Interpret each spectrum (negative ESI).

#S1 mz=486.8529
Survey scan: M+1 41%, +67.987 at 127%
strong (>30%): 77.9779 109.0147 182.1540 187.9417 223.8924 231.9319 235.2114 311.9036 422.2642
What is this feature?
Reads as inorganic or metal-containing ion. This scan alone may not settle the call. (p = 0.78). RT = 19.3 min Energy setting: 25.

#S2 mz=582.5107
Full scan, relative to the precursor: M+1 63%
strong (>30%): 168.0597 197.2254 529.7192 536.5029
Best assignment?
Ion formula C35H68NO5-; adduct and structure open. RT = 19.4 min Energy setting: 25.

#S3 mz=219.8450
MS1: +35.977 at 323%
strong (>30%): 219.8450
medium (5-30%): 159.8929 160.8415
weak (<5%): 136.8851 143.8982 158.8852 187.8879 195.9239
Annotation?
Reads as inorganic or metal-containing ion. (p = 0.80). RT = 19.4 min Energy setting: 25.

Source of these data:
Organism or sample type: Mus musculus
MS platform: Thermo Q Exactive Plus Orbitrap
Preparation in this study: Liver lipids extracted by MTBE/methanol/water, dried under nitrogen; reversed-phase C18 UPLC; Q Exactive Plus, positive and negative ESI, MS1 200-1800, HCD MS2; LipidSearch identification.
Genotype: wild type
Treatment: 24 h fasting then N-acetylcysteine
Material: liver
Method: negative mode, reversed phase C18
Time: 3 h NAC
Data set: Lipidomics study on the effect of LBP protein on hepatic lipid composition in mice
